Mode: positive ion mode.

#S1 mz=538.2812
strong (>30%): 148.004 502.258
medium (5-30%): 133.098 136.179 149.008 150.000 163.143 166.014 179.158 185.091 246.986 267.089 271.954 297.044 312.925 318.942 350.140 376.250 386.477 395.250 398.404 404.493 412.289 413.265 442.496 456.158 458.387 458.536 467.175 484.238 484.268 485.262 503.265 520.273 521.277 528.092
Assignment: Likely formula C26H45NO7S ([M+Na]+, ion C26H45NNaO7S+). Likely class: Steroids and steroid derivatives. Confidence 0.73. Observed at 4.3 min.
Fragment ions: 166.014 = C7H4NO4+; 267.089 = C10H19O6S+; 350.140 = C16H25NNaO4S+; 412.289 = C23H42NO3S+; 413.265 = C24H38NaO4+; 520.273 = C26H43NNaO6S+ (loss of H2O); 521.277 = C26H44NNaO6S+•
Ranked candidates for C26H45NO7S [M+Na]+: CC(CCC(=O)NCCS(=O)(=O)O)C1CCC2C3(O)CCC4CC(O)CCC4(C)C3CC(O)C12C, p=0.06; taurohyocholic acid, CC(CCC(=O)NCCS(=O)(=O)O)C1CCC2C3C(O)C(O)C4CC(O)CCC4(C)C3CCC12C, p=0.06; CC(CCC(=O)NCCS(=O)(=O)O)C1CCC2C3CC(O)C4CC(O)CCC4(C)C3CC(O)C12C, p=0.04; none of these, p=0.84

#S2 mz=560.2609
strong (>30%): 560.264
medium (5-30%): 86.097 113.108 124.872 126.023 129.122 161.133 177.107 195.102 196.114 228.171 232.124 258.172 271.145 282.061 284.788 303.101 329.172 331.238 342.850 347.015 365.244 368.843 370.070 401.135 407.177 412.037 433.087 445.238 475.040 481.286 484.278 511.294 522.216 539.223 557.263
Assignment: Fragments with one fitting formula: 161.133 C12H17+, 113.108 C6H13N2+, 86.097 C5H12N+. Observed at 4.4 min.

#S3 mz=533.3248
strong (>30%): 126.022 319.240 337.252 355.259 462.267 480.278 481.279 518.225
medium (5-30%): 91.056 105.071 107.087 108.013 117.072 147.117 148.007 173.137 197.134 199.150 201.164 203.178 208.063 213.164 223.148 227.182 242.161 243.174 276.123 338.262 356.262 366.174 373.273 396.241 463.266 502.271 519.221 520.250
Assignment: Likely formula C26H45NO7S ([M+NH4]+, ion C26H49N2O7S+). Likely class: Steroids and steroid derivatives. Confidence 0.79. Observed at 4.4 min.
Fragment ions: 117.072 = C6H13S+; 126.022 = C2H8NO3S+; 147.117 = C11H15+; 148.007 = C4H6NO3S+; 173.137 = C10H21S+; 197.134 = C15H17+; 201.164 = C15H21+; 213.164 = C16H21+; 227.182 = C14H27S+; 243.174 = C17H23O+; 276.123 = C15H18NO4+; 355.259 = C19H35N2O4+; 373.273 = C24H37O3+; 396.241 = C18H38NO6S+; 462.267 = C26H40NO4S+ (loss of H9NO3); 480.278 = C26H42NO5S+ (loss of 2 H2O + NH3)
Ranked candidates for C26H45NO7S [M+NH4]+: taurohyocholic acid, CC(CCC(=O)NCCS(=O)(=O)O)C1CCC2C3C(O)C(O)C4CC(O)CCC4(C)C3CCC12C, p=0.14; CC(CCC(=O)NCCS(=O)(=O)O)C1CCC2C3(O)CCC4CC(O)CCC4(C)C3CC(O)C12C, p=0.07; Taurocholic acid, CC(CCC(=O)NCCS(=O)(=O)O)C1CCC2C3C(O)CC4CC(O)CCC4(C)C3CC(O)C12C, p=0.04; none of these, p=0.75

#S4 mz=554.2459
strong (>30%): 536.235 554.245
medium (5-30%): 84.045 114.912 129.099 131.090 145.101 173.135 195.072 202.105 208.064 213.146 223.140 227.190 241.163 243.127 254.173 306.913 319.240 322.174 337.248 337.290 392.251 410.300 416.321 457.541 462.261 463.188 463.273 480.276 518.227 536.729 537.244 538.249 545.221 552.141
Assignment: Precursor loses H2O to 536.235, 2 H2O to 518.227. Fragments with one fitting formula: 145.101 C11H13+, 84.045 C4H6NO+. Observed at 4.5 min.

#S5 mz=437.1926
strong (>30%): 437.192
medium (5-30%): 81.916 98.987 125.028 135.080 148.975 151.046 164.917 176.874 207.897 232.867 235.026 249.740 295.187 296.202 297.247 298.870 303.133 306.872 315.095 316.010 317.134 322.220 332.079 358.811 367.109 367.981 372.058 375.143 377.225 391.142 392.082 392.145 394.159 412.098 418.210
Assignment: Tentative composition C24H30NaO6+. A better scan would help confirm this. Much of the strong signal is not assigned to this ion. Observed at 6.1 min.

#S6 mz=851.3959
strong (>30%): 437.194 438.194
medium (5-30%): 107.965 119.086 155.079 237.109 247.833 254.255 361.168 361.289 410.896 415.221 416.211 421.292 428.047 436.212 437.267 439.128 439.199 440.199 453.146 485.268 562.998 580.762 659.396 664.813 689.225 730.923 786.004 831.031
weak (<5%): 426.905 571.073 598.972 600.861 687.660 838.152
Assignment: Tentative composition C48H60NaO12+. A better scan would help confirm this. Confidence 0.71. Observed at 6.2 min.
Fragment ions: 119.086 = C9H11+; 237.109 = C11H18NaO4+; 361.168 = C13H29O11+; 361.289 = C27H37+; 438.194 = C31H27NaO+•; 659.396 = C41H55O7+

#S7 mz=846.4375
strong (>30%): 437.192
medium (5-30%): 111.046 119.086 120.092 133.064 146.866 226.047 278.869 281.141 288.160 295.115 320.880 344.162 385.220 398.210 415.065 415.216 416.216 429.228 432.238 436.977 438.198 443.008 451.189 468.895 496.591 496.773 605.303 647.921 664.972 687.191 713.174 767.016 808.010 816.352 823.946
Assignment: Tentative composition C48H64NO12+. Another ion of the same compound would help confirm this. Confidence 0.73. Observed at 6.2 min.
Fragment ions: 119.086 = C9H11+; 281.141 = C18H19NO2+•; 288.160 = C17H22NO3+; 385.220 = C20H33O7+; 398.210 = C27H28NO2+; 415.065 = C20H15O10+; 415.216 = C17H35O11+; 416.216 = C31H28O+•; 429.228 = C25H33O6+; 432.238 = C24H34NO6+; 437.192 = C33H25O+; 438.198 = C18H32NO11+; 451.189 = C30H27O4+

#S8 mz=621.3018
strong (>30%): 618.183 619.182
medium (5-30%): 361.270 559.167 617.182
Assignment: Tentative composition C34H46NaO9+. A better scan would help confirm this. Much of the strong signal is not assigned to this ion. Observed at 6.5 min.

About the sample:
Organism: Mus musculus
Mass spectrometer: maXis
Study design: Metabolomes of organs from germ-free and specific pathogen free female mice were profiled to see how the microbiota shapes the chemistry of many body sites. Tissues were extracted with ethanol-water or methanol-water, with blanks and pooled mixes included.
Run details: health: healthy; sex: female; genotype: germ free; extract: ethanol-water (9:1); method: extraction ethanol-water (9:1); C18 positive ESI
Dataset: 3D Germ Free and Specific Pathogen Free Mice
